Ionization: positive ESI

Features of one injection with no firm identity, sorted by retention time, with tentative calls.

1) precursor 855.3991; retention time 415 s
167.0683=42 <C7H12NaO3+>; 237.0738=25 <C10H14NaO5+>; 395.1681=161; 396.1738=25; 413.1789=32; 440.3258=32; 483.2224=173; 484.2229=40; 767.3425=36 <C36H56NaO16+ loss of C4H8O2>; 855.3981=1000 <C40H64NaO18+ precursor>
Interpretation: Likely formula C40H64O18 ([M+Na]+, ion C40H64NaO18+). Class: Organooxygen compounds. Estimated probability 0.86.
Chance of each structure for C40H64O18 [M+Na]+: CC(C)C(=O)OCC1OC(COC(=O)C(C)C)(OC2OC(CO)C(OC(=O)C(C)C)C(OC(=O)C(C)C)C2OC(=O)C(C)C)C(OC(=O)C(C)C)C1OC(=O)C(C)C, p=22% | CC(C)C(=O)OCC1OC(OC2(COC(=O)C(C)C)OC(COC(=O)C(C)C)C(OC(=O)C(C)C)C2OC(=O)C(C)C)C(OC(=O)C(C)C)C(O)C1OC(=O)C(C)C, p=15% | CC(C)C(=O)OCC1OC(OC2(COC(=O)C(C)C)OC(CO)C(OC(=O)C(C)C)C2OC(=O)C(C)C)C(OC(=O)C(C)C)C(OC(=O)C(C)C)C1OC(=O)C(C)C (in silico), p=5% | something else, p=58%

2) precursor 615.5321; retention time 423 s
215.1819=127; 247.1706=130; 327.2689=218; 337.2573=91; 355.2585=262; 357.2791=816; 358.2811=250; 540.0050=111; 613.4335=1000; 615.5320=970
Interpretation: Unknown.

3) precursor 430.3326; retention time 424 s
95.0873=85; 120.0809=1000 <C8H10N+>; 135.1159=81 <C10H15+>; 149.0608=93; 151.0744=123 <C9H11O2+>; 165.0906=82 <C10H13O2+>; 166.0865=374 <C9H12NO2+>; 215.1799=94 <C16H23+>; 427.3429=168; 428.3446=117
Interpretation: Likely formula C27H43NO3 ([M+H]+, ion C27H44NO3+). A better scan would help confirm this. Estimated probability 0.76.

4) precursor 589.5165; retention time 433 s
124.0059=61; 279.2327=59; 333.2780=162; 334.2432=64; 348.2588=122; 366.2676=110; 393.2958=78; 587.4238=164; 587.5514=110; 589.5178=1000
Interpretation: Unassigned.

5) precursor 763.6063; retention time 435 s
337.2524=33; 339.2688=44 <C24H35O+>; 355.2639=124 <C24H35O2+>; 357.2788=630 <C24H37O2+>; 358.2827=108; 373.2737=39; 393.2979=1000; 394.3013=252; 395.3033=32; 729.5441=49
Interpretation: Tentatively the lipid MG 19:1 (C22H42O4, [2M+Na]+). This ion alone may not settle the call. Estimated probability 0.70.

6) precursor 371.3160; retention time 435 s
81.0700=627 <C6H9+>; 97.0652=407 <C6H9O+>; 97.1022=480 <C7H13+>; 109.1011=434 <C8H13+>; 121.1009=892 <C9H13+>; 135.1171=807 <C10H15+>; 149.1326=667 <C11H17+>; 163.1482=618 <C12H19+>; 247.2431=771; 265.2526=1000 <C18H33O+>
Interpretation: Tentatively the lipid MG 19:1 (C22H42O4, [M+H]+). Estimated probability 0.75.

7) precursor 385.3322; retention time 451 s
95.0861=261 <C7H11+>; 103.0757=481 <C5H11O2+>; 109.1016=310 <C8H13+>; 121.1014=257 <C9H13+>; 135.1165=630 <C10H15+>; 149.1330=344 <C11H17+>; 163.1498=222; 247.2413=489; 265.2519=1000 <C18H33O+>; 266.2543=235
Interpretation: Likely the lipid MG 20:1 (C23H44O4, [M+H]+). Estimated probability 0.75.

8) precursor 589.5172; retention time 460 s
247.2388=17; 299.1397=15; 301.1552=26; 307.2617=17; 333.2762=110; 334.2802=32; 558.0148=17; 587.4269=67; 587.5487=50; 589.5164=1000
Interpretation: Best ion formula, uncertain: C36H70NaO4+. This ion alone may not settle the call.

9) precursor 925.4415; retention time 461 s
197.0812=38 <C10H13O4+>; 219.0628=41 <C10H12NaO4+>; 267.1229=23 <C14H19O5+>; 307.1169=22; 465.2098=43; 483.2208=76; 484.2255=20; 837.3898=24; 922.0110=26; 925.4401=1000 <C44H70NaO19+ precursor>
Interpretation: [M+Na]+ of C44H70O19; a weak lead is CC(C)C(=O)OCC1OC(OC2C(COC(=O)C(C)C)OC(OC(=O)C(C)C)C(OC(=O)C(C)C)C2OC(=O)C(C)C)C(OC(=O)C(C)C)C(OC(=O)C(C)C)C1OC(=O)C(C)C or something close to it. Class: Organooxygen compounds. Estimated probability 0.51.
Chance of each structure for C44H70O19 [M+Na]+: CC(C)C(=O)OCC1OC(OC2(COC(=O)C(C)C)OC(COC(=O)C(C)C)C(OC(=O)C(C)C)C2OC(=O)C(C)C)C(OC(=O)C(C)C)C(OC(=O)C(C)C)C1OC(=O)C(C)C, p=24% | CCCC(=O)OCC1OC(OC2C(COC(=O)CCC)OC(COC(=O)CCC)(OC(=O)CCC)C2OC(=O)CCC)C(OC(=O)CCC)C(OC(=O)CCC)C1OC(=O)CCC, p=11% | CC(C)C(=O)OCC1OC(OC2C(COC(=O)C(C)C)OC(OC(=O)C(C)C)C(OC(=O)C(C)C)C2OC(=O)C(C)C)C(OC(=O)C(C)C)C(OC(=O)C(C)C)C1OC(=O)C(C)C, p=8% | CC(C)C(=O)OCC1OC(OC2OC(COC(=O)C(C)C)C(OC(=O)C(C)C)C(OC(=O)C(C)C)C2OC(=O)C(C)C)C(OC(=O)C(C)C)C(OC(=O)C(C)C)C1OC(=O)C(C)C, p=7% | CCCC(=O)OCC1OC(OC2(COC(=O)CCC)OC(COC(=O)CCC)C(OC(=O)CCC)C2OC(=O)CCC)C(OC(=O)CCC)C(OC(=O)CCC)C1OC(=O)CCC, p=7% | something else, p=43%

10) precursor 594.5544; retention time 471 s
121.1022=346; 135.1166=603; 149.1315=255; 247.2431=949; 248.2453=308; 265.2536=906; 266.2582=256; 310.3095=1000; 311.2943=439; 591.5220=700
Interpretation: Low-mass fragments fit 135.1166 C10H15+, 121.1022 C9H13+.

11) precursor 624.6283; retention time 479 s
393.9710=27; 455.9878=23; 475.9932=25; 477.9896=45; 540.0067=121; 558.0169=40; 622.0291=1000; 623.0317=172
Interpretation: Best ion formula, uncertain: C40H82NO3+. Some main peaks are unassigned, so the spectrum may be mixed.

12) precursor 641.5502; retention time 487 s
105.0697=122 <C8H9+>; 135.1173=130 <C10H15+>; 161.1331=112 <C12H17+>; 215.1811=177; 283.2602=147; 355.2639=205 <C24H35O2+>; 357.2785=1000 <C24H37O2+>; 358.2800=157; 639.4598=239; 639.5290=183
Interpretation: Best ion formula, uncertain: C42H73O4+. Estimated probability 0.82.

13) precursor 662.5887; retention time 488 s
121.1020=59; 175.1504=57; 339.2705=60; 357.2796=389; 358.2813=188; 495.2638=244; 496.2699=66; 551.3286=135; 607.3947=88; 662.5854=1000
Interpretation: Low-mass fragments fit 121.1020 C9H13+.

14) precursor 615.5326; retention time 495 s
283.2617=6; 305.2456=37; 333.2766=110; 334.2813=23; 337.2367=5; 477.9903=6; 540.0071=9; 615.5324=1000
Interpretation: Candidate ion formulas, none certain: C35H71N2O6+, score 0.17.

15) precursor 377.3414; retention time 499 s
111.0433=284 <C6H7O2+>; 130.9996=71; 193.1232=64 <C12H17O2+>; 265.0742=53; 312.2747=56; 375.2654=54; 377.3421=1000 <C25H45O2+ precursor>
Interpretation: [M+H]+ of C25H44O2; a weak lead is 5-Nonadecylresorcinol, CCCCCCCCCCCCCCCCCCCc1cc(O)cc(O)c1 or something close to it. Class: Phenols. A better scan would help confirm this. Estimated probability 0.69.
Chance of each structure for C25H44O2 [M+H]+: 5-Nonadecylresorcinol, CCCCCCCCCCCCCCCCCCCc1cc(O)cc(O)c1, p=69% | something else, p=31%

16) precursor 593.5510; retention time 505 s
97.1013=201 <C7H13+>; 121.1016=237 <C9H13+>; 135.1170=420 <C10H15+>; 149.1325=338 <C11H17+>; 163.1482=243 <C12H19+>; 247.2419=1000 <C18H31+>; 248.2456=224; 265.2529=859 <C18H33O+>; 311.2954=514 <C20H39O2+>; 590.5211=646
Interpretation: Composition C38H73O4+; not identified further. Class: Fatty Acyls. A better scan would help confirm this. Estimated probability 0.97.

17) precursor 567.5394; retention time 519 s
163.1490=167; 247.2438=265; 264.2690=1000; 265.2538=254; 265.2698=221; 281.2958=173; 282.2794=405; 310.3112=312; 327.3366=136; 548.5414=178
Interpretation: Low-mass fragments fit 163.1490 C12H19+.

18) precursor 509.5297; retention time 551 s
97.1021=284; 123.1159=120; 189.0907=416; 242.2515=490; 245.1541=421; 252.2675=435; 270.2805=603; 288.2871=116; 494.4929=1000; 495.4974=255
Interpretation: Low-mass fragments fit 97.1021 C7H13+.

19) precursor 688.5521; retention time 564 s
147.1164=97 <C11H15+>; 149.1311=105; 158.0800=129; 215.1805=150 <C16H23+>; 304.1884=129; 321.2558=168 <C24H33+>; 339.2693=385 <C24H35O+>; 340.2720=166; 414.3004=1000 <C26H40NO3+>; 415.3029=384
Interpretation: [M+H]+ of C42H73NO6; a weak lead is CCCCCCCCCCCCCCCC(=O)OC1CCC2(C)C(CCC3C2CC(O)C2(C)C(C(C)CCC(=O)NCC(=O)O)CCC32)C1 or something close to it. Class: Steroids and steroid derivatives. Estimated probability 0.57.
Chance of each structure for C42H73NO6 [M+H]+: CCCCCCCCCCCCCCCC(=O)OC1CCC2(C)C(CCC3C2CC(O)C2(C)C(C(C)CCC(=O)NCC(=O)O)CCC32)C1, p=57% | CCCCCCCCCCCCCCCC(=O)OC1CC2C(CCC3CC(O)CCC32C)C2CCC(C(C)CCC(=O)NCC(=O)O)C12C (in silico), p=3% | something else, p=40%
